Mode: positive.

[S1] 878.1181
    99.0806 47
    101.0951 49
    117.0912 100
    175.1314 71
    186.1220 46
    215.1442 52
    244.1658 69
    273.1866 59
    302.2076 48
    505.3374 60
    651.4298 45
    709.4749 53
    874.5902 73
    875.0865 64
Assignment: Small ions: 117.0912 C6H13O2+, 99.0806 C6H11O+. Retention time: 511 s.

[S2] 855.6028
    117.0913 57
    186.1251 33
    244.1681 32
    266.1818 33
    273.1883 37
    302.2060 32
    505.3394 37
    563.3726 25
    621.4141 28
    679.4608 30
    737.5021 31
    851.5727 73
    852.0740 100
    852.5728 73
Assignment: Small ions: 117.0913 C6H13O2+. Retention time: 511 s.

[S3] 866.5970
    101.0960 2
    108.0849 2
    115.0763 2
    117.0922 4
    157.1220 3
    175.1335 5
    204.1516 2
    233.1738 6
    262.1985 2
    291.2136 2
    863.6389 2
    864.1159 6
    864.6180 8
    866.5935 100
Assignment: Small ions: 101.0960 C6H13O+. Retention time: 512 s.

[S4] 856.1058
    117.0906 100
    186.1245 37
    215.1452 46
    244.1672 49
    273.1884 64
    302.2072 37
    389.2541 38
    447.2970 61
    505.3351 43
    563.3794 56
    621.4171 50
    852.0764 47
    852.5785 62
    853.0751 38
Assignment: Not annotated. Retention time: 512 s.

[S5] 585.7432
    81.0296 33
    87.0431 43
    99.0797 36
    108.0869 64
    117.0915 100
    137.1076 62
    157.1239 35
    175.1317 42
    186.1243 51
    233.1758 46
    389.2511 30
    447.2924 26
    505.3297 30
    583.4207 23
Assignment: Small ions: 137.1076 C8H13N2+, 117.0915 C6H13O2+. Retention time: 513 s.

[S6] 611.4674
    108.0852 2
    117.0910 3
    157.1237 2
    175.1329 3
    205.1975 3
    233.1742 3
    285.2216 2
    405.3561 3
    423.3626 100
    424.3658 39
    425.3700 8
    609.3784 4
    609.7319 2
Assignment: C39H63O5+; most likely C39H62O5 as [M+H]+. No structure assigned. Class: Prenol lipids. A better scan would help confirm this. Retention time: 513 s.
Fragment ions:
- m/z 423.3626 C30H47O+ (loss of C9H16O4)

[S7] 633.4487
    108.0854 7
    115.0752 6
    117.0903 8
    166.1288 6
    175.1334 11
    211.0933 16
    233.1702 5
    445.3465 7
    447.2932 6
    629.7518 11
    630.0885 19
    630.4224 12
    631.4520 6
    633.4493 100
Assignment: Ion formula probably C39H62NaO5+. Another ion of the same compound would help confirm this. Retention time: 513 s.

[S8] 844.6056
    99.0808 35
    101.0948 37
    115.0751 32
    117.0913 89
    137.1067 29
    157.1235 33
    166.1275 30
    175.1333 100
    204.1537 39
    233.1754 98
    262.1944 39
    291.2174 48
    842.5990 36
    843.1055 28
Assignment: Small ions: 137.1067 C8H13N2+, 117.0913 C6H13O2+, 99.0808 C6H11O+. Retention time: 514 s.

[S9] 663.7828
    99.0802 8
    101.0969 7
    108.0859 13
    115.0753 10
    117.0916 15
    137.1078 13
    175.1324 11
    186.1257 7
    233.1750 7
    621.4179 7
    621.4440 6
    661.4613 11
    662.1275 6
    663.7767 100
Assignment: Small ions: 137.1078 C8H13N2+, 117.0916 C6H13O2+, 115.0753 C6H11O2+, 101.0969 C6H13O+. Retention time: 514 s.

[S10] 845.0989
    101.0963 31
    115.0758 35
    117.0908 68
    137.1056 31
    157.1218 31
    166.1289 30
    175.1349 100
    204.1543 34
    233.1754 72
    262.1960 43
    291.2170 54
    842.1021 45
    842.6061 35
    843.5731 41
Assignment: Small ions: 115.0758 C6H11O2+, 101.0963 C6H13O+. Retention time: 515 s.

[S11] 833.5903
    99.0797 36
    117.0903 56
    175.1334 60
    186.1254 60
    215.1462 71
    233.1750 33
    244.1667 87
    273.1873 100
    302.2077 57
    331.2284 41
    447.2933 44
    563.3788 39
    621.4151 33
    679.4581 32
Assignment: Unknown. Retention time: 516 s.

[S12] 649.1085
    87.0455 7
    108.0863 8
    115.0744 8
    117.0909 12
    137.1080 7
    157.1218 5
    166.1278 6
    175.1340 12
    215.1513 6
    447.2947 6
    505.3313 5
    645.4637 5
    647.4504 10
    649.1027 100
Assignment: Small ions: 137.1080 C8H13N2+. Retention time: 516 s.

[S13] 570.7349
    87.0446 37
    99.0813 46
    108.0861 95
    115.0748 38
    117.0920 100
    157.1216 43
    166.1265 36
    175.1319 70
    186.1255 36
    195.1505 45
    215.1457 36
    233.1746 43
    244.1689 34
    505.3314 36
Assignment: Small ions: 87.0446 C4H7O2+. Retention time: 516 s.

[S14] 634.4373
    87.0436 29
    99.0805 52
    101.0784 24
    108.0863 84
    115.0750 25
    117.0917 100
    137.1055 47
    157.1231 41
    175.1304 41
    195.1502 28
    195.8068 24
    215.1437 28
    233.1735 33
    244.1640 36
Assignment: Small ions: 157.1231 C9H17O2+, 117.0917 C6H13O2+, 99.0805 C6H11O+, 87.0436 C4H7O2+. Retention time: 516 s.

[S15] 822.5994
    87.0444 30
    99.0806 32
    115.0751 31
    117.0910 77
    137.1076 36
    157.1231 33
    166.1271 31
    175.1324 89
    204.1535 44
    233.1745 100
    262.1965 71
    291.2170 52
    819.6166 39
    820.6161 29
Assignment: Ion formula probably C47H85NO8P+. Retention time: 517 s.
Fragment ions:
- m/z 87.0444 C4H7O2+
- m/z 99.0806 C6H11O+
- m/z 115.0751 C6H11O2+
- m/z 117.0910 C6H13O2+
- m/z 157.1231 C9H17O2+
- m/z 175.1324 C9H19O3+
- m/z 233.1745 C12H25O4+
- m/z 291.2170 C15H31O5+

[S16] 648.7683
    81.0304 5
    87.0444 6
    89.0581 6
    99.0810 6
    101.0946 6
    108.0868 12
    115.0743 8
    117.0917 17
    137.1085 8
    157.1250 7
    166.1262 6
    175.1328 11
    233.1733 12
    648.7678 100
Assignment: Small ions: 117.0917 C6H13O2+, 99.0810 C6H11O+, 87.0444 C4H7O2+. Retention time: 517 s.

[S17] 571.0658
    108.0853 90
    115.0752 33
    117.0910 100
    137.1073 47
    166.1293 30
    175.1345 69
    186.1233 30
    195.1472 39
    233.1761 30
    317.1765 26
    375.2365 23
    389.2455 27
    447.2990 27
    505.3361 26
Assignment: Small ions: 137.1073 C8H13N2+, 117.0910 C6H13O2+. Retention time: 517 s.

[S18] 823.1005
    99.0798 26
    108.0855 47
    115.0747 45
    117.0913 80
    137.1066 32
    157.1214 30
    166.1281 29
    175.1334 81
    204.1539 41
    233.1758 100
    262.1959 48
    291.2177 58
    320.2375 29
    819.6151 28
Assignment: Small ions: 117.0913 C6H13O2+. Retention time: 517 s.

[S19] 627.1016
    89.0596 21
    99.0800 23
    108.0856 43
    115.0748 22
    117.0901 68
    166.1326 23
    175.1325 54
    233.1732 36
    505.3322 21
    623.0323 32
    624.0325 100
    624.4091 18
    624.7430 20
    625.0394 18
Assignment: Small ions: 89.0596 C4H9O2+. Retention time: 518 s.

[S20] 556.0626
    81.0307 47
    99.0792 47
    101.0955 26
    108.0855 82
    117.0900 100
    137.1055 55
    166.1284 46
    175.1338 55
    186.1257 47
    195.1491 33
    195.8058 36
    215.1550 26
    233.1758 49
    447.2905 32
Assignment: No annotation. Retention time: 519 s.

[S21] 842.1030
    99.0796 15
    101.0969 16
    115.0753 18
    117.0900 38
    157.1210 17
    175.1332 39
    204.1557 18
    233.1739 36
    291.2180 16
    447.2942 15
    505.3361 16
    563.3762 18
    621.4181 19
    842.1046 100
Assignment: Small ions: 115.0753 C6H11O2+, 101.0969 C6H13O+. Retention time: 519 s.

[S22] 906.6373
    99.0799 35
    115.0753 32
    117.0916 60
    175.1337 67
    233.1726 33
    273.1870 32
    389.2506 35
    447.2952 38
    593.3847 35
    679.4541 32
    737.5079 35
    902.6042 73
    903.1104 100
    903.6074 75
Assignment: Small ions: 117.0916 C6H13O2+, 115.0753 C6H11O2+. Retention time: 520 s.

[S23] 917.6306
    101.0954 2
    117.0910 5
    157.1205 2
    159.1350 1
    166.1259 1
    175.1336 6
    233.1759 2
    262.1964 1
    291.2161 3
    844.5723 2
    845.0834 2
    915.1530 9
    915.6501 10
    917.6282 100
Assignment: Small ions: 117.0910 C6H13O2+. Retention time: 520 s.

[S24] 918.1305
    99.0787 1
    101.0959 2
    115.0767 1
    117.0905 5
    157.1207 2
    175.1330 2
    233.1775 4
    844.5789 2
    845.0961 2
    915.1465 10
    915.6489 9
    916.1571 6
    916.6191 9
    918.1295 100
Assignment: No confident match or formula. Retention time: 521 s.

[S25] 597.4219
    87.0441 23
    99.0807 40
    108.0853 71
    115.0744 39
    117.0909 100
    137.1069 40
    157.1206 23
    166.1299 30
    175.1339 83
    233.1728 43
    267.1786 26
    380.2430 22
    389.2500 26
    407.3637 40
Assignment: Small ions: 137.1069 C8H13N2+, 99.0807 C6H11O+, 87.0441 C4H7O2+. Retention time: 522 s.

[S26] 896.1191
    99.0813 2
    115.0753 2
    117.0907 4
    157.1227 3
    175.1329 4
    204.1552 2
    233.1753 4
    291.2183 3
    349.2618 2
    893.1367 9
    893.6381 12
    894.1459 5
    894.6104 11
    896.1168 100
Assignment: Small ions: 157.1227 C9H17O2+, 115.0753 C6H11O2+. Retention time: 523 s.

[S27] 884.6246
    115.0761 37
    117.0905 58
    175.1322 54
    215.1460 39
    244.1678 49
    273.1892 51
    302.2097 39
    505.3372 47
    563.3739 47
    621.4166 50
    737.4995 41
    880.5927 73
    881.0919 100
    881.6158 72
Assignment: Small ions: 115.0761 C6H11O2+. Retention time: 523 s.

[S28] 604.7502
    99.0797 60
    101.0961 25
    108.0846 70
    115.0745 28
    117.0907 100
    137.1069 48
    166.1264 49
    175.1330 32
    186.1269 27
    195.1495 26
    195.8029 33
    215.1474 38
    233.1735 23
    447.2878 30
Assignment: Small ions: 137.1069 C8H13N2+, 101.0961 C6H13O+. Retention time: 523 s.

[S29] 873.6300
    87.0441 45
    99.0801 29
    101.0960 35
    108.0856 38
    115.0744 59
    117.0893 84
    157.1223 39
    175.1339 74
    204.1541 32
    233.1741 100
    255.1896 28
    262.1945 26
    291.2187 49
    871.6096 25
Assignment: Small ions: 157.1223 C9H17O2+, 87.0441 C4H7O2+. Retention time: 523 s.
